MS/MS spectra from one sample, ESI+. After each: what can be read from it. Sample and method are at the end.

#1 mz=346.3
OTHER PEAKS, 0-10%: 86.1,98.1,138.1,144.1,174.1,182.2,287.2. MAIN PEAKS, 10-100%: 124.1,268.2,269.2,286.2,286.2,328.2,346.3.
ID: Best ion formula, uncertain: C18H36NO5+. (p = 0.55). RT = 2.6 min

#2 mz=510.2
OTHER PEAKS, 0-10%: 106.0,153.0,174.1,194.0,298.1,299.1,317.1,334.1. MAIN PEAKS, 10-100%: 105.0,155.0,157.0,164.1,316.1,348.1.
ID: Best ion formula, uncertain: C26H25N5NaO5+. Another ion of the same compound would help confirm this. (p = 0.69). RT = 2.8 min

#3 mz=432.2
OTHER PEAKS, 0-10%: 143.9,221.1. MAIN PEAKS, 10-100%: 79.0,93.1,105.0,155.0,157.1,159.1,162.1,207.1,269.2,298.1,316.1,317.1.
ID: Best ion formula, uncertain: C22H26NO8+. (p = 0.53). RT = 2.9 min

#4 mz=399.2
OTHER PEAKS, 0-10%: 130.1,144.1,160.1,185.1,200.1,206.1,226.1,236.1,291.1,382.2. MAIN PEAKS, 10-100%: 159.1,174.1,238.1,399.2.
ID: Likely Mitragynine, CCC1CN2CCc3c([nH]c4cccc(OC)c34)C2CC1C(=COC)C(=O)OC (C23H30N2O4, [M+H]+). (p = 0.75). RT = 2.9 min.
Chance of each structure for C23H30N2O4 [M+H]+: Mitragynine, CCC1CN2CCc3c([nH]c4cccc(OC)c34)C2CC1C(=COC)C(=O)OC (75%); CCC1CN2CCc3c([nH]c4cccc(OC)c34)C2CC1C(=COC)C(=O)CO (6%); CCC1CN2CCc3c([nH]c4cccc(OC)c34)C2CC1C(=CCO)C(=O)OC (4%); other (15%)

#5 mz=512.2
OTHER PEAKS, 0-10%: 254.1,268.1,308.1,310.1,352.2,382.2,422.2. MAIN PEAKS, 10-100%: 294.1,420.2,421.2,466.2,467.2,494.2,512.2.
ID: Tentatively CC(=O)CCC1c2coc3c4c(cc(c23)OC1(C)CCC=C(C)C)C(=O)N(C(CCC(=O)O)C(=O)O)C4 (C28H33NO8, [M+H]+). Class: Carboxylic acids and derivatives. (p = 0.67). RT = 3.3 min.
Chance of each structure: CC(=O)CCC1c2coc3c4c(cc(c23)OC1(C)CCC=C(C)C)C(=O)N(C(CCC(=O)O)C(=O)O)C4 as [M+H]+ (67%); CC(C)=CCCC1(C)Oc2cc3c(c4c2C2C(O4)C(O)(CO)CCC21)CN(C(CCC(=O)O)C(=O)O)C3=O as [M+H-H2O]+ (3%); other (30%)

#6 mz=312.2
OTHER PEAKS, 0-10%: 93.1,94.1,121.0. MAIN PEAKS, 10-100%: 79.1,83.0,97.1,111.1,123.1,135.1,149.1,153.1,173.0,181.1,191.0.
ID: Best ion formula, uncertain: C17H30NO4+. (p = 0.57). RT = 3.3 min

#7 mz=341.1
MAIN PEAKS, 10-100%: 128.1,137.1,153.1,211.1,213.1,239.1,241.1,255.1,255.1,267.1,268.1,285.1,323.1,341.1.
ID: Likely CC(C)=CCc1ccc(Oc2c(O)cc(C)cc2CO)c(C(=O)O)c1O (C20H22O6, [M+H-H2O]+). Class: Benzene and substituted derivatives. (p = 0.81). RT = 3.5 min.
Chance of each structure for C20H22O6 [M+H-H2O]+: CC(C)=CCc1ccc(Oc2c(O)cc(C)cc2CO)c(C(=O)O)c1O (81%); CC(C)=CCc1ccc(Oc2cc(C)cc(CO)c2O)c(C(=O)O)c1O (4%); other (15%)

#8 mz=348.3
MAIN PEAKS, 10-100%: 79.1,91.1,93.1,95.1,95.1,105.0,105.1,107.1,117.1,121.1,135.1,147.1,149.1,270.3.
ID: Best ion formula, uncertain: C21H34NO3+. (p = 0.84). RT = 4.2 min

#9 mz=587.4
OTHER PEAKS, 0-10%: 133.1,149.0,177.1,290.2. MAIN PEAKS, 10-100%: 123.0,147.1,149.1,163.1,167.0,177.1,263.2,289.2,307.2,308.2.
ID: Tentatively Integracin B, CCCC(O)CCCCCCCc1cc(O)cc(O)c1C(=O)OC(CCC)CCCCCCCc1cc(O)cc(O)c1 or a related isomer (C35H54O7, [M+H]+). Class: Benzene and substituted derivatives. (p = 0.58). RT = 4.4 min.
Chance of each structure for C35H54O7 [M+H]+: Integracin B, CCCC(O)CCCCCCCc1cc(O)cc(O)c1C(=O)OC(CCC)CCCCCCCc1cc(O)cc(O)c1 (58%); other (42%)

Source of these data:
Mass spectrometer: Maxis II HD Bruker q-TOF
Run type: standard
Dataset: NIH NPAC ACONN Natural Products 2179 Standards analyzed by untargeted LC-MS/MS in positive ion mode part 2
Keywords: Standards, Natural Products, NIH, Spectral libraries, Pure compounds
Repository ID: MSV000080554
